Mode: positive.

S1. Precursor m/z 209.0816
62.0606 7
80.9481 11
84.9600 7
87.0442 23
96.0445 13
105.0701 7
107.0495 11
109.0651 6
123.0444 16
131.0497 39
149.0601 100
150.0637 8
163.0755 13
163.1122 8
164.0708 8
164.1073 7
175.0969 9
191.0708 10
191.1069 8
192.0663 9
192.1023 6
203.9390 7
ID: Composition C11H13O4+; not identified further. This scan alone may not settle the call. It comes off at 1.7 min.
Assigned peaks: 191.0708 C11H11O3+ (H2O lost); 163.0755 C10H11O2+ (CH2O2 lost); 149.0601 C9H9O2+ (C2H4O2 lost); 131.0497 C9H7O+ (C2H6O3 lost); 123.0444 C7H7O2+ (C4H6O2 lost); 109.0651 C7H9O+; 107.0495 C7H7O+; 105.0701 C8H9+; 87.0442 C4H7O2+

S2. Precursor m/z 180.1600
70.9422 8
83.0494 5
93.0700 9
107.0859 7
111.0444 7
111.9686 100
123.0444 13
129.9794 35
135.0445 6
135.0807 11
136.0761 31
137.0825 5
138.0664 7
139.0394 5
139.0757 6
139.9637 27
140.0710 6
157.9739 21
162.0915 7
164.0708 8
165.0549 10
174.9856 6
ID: Not annotated. It comes off at 0.9 min.

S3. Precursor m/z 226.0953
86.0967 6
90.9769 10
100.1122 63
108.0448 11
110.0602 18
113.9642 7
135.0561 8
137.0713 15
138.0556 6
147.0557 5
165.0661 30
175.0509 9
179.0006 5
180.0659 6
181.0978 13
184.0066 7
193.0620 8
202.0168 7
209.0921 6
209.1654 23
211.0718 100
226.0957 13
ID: Low-mass fragments fit 137.0713 C7H9N2O+, 110.0602 C6H8NO+, 108.0448 C6H6NO+, 86.0967 C5H12N+. It comes off at 1.2 min.

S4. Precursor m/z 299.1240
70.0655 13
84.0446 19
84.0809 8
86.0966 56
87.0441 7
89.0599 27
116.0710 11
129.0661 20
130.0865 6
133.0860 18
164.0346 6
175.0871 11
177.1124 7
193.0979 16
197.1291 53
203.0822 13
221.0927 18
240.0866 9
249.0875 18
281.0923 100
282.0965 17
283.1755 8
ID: Low-mass fragments fit 133.0860 C6H13O3+, 130.0865 C6H12NO2+, 129.0661 C5H9N2O2+, 116.0710 C5H10NO2+, 89.0599 C4H9O2+, 87.0441 C4H7O2+, 86.0966 C5H12N+, 84.0809 C5H10N+, 84.0446 C4H6NO+, 70.0655 C4H8N+. Commonly read as 133.0860 (polyethylene glycol unit), 89.0599 (polyethylene glycol unit), 86.0966 (leucine or isoleucine immonium), though other structures fit. It comes off at 2.1 min.

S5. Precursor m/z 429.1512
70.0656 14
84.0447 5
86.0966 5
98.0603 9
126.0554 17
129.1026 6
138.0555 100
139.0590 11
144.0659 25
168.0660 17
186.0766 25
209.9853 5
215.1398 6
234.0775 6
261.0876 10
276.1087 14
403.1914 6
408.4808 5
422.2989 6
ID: Tentative composition C18H25N2O10+. It comes off at 1.7 min.
Assigned peaks: 276.1087 C11H18NO7+; 261.0876 C13H13N2O4+; 234.0775 C12H12NO4+; 215.1398 C10H19N2O3+; 186.0766 C8H12NO4+; 168.0660 C8H10NO3+; 144.0659 C6H10NO3+; 138.0555 C7H8NO2+; 129.1026 C6H13N2O+; 126.0554 C6H8NO2+; 98.0603 C5H8NO+; 86.0966 C5H12N+; 84.0447 C4H6NO+; 70.0656 C4H8N+

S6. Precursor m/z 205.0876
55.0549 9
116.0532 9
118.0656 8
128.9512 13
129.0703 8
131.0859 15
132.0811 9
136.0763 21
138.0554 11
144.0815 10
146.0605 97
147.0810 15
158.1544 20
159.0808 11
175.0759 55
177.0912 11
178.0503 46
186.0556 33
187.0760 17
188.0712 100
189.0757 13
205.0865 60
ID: Precursor loses H2O to 187.0760. Low-mass fragments fit 144.0815 C10H10N+, 131.0859 C10H11+, 129.0703 C10H9+, 55.0549 C4H7+. It comes off at 1.3 min.

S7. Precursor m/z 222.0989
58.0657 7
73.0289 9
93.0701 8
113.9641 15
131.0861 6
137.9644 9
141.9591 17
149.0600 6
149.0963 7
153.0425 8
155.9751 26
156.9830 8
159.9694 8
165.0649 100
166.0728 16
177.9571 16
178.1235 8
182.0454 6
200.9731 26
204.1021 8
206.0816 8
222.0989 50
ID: [M+H]+ of C9H11N5O2; a weak lead is Isosepiapterin, CCC(=O)C1=Nc2c([nH]c(N)nc2=O)NC1 or something close to it. It comes off at 1.5 min.
Assigned peaks: 222.0989 precursor; 166.0728 C6H8N5O+ (C3H4O lost); 165.0649 C6H7N5O+•; 73.0289 C3H5O2+; 58.0657 C3H8N+
Candidates, with the chance of each: Isosepiapterin, CCC(=O)C1=Nc2c([nH]c(N)nc2=O)NC1 as [M+H]+ (0.37); Dihydrobiopterin, CC(O)C(O)C1=Nc2c([nH]c(N)nc2=O)NC1 as [M+H-H2O]+ (0.05); something else (0.58)

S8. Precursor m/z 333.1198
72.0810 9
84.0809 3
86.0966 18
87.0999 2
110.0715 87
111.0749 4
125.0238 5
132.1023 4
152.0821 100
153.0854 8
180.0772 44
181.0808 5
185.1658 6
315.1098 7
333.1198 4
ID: Formula candidates: C15H17N4O5+ (score 0.82, explains 75%). If right, neutral C15H16N4O5, [M+H]+. If C15H17N4O5+: peaks explained: 315.1098 C15H15N4O4+, 180.0772 C8H10N3O2+, 152.0821 C7H10N3O+, 125.0238 C6H5O3+, 110.0715 C5H8N3+, 86.0966 C5H12N+, 72.0810 C4H10N+. It comes off at 0.8 min.

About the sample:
Species: Homo sapiens
Instrument: Q Exactive
Preparation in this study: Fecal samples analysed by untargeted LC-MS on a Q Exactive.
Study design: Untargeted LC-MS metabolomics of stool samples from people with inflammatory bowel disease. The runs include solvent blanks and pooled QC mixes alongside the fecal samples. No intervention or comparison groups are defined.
Clinical group: inflammatory bowel disease
Material: feces
Study: IBD Stool Samples Metabolomics
Keywords: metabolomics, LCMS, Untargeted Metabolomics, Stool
